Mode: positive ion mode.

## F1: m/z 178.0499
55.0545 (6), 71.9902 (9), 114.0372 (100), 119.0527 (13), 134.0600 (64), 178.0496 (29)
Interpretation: Mass differences fit CO2 to 134.0600. Ion C9H8NO3+, likely [M+H]+ of C9H7NO3; structure open. Some main peaks are unassigned, so the spectrum may be mixed. Elutes at 2.8 min.

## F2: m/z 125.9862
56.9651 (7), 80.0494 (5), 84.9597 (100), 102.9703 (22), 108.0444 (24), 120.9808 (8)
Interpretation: Likely calcium adduct ion: CaC3H4NO2+. Elutes at 2.7 min.

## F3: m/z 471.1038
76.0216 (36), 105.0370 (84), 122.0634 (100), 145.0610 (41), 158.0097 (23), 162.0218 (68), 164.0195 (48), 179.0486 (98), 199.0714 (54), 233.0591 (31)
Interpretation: Assigned ions: 122.0634 C4H12NOS+, 105.0370 C4H9OS+. Tentatively Iberin-glutathione, C[S+]([O-])CCCN=C(S)SCC(NC(=O)CCC(N)C(=O)O)C(=O)NCC(=O)O or a related isomer (C15H26N4O7S3, [M+H]+). Elutes at 2.9 min.
Chance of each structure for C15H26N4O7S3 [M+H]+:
  Iberin-glutathione, C[S+]([O-])CCCN=C(S)SCC(NC(=O)CCC(N)C(=O)O)C(=O)NCC(=O)O 38%
  other 62%

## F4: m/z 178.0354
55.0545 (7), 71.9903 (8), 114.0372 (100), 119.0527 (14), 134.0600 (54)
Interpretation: Fragments: 119.0527 C5H11OS+, 114.0372 C5H8NS+, 71.9903 C2H2NS+. [M+H]+ of C6H11NOS2, probably sulforaphane, C[S+]([O-])CCCCN=C=S. Likely class: Sulfoxides. Elutes at 2.8 min.
Chance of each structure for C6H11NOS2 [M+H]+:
  sulforaphane, C[S+]([O-])CCCCN=C=S 88%
  other 12%

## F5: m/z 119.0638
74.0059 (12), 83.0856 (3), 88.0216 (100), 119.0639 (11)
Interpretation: Mass differences fit CH5N to 88.0216, C2H7N to 74.0059. Assigned ions: 88.0216 C3H6NS+, 74.0059 C2H4NS+. Tentatively 1,1,3-Trimethyl-2-thiourea, CNC(=S)N(C)C (C4H10N2S, [M+H]+). Likely class: Thioureas. Elutes at 2.9 min.
Chance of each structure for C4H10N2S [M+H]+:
  1,1,3-Trimethyl-2-thiourea, CNC(=S)N(C)C 60%
  other 40%

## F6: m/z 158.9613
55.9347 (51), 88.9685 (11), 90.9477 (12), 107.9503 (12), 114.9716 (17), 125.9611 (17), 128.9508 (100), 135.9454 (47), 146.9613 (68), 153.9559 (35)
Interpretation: Reads as inorganic or metal-containing ion. Elutes at 2.8 min.

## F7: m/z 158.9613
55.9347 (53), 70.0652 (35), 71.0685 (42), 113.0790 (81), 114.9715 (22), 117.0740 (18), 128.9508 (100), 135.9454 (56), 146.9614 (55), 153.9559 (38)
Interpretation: Reads as inorganic or metal-containing ion. A better scan would help confirm this. Elutes at 2.6 min.

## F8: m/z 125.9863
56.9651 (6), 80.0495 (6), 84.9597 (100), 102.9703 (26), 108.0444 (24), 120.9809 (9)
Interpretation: Likely calcium adduct ion: CaC3H4NO2+. Elutes at 2.6 min.

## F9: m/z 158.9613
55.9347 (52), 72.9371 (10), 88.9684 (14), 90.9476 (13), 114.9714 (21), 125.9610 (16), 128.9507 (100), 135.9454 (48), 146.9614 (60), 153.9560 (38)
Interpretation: Reads as inorganic or metal-containing ion. Elutes at 2.8 min.

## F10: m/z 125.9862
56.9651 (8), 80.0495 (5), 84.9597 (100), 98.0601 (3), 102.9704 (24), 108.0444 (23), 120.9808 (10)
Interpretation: Likely calcium adduct ion: CaC3H4NO2+. Elutes at 2.9 min.

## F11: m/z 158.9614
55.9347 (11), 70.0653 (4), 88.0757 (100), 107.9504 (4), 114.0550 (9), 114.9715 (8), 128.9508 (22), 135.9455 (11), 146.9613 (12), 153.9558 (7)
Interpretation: Reads as inorganic or metal-containing ion. Elutes at 2.9 min.

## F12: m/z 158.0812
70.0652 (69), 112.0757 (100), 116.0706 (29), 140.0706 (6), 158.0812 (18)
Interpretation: Mass differences fit C2H2O to 116.0706, CH2O2 to 112.0757. Main product ions: 140.0706 C7H10NO2+, 116.0706 C5H10NO2+, 112.0757 C6H10NO+, 70.0652 C4H8N+. [M+H]+ of C7H11NO3, probably N-acetylproline, CC(=O)N1CCCC1C(=O)O. Likely class: Carboxylic acids and derivatives. Elutes at 2.7 min.
Chance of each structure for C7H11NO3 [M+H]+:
  N-acetylproline, CC(=O)N1CCCC1C(=O)O 82%
  other 18%

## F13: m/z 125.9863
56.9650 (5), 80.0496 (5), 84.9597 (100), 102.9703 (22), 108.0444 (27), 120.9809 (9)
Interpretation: Likely calcium adduct ion: CaC3H4NO2+. Elutes at 2.8 min.

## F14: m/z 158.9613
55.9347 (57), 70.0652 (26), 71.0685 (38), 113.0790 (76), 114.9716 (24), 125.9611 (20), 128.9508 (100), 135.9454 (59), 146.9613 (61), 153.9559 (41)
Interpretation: Reads as inorganic or metal-containing ion. Elutes at 2.7 min.

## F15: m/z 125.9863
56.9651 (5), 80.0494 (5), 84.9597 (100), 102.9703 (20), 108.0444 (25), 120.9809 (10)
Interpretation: Likely calcium adduct ion: CaC3H4NO2+. Elutes at 2.7 min.

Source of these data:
Sample origin: Arabidopsis thaliana
MS platform: Q Exactive
Study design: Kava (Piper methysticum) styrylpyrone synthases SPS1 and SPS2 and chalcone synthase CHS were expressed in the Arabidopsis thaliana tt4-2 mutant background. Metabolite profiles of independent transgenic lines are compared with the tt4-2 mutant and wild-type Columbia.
Genotype: tt4-2 mutant expressing kava SPS2
Project: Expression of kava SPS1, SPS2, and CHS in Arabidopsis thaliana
Tags: kava, Piper methysticum
Repository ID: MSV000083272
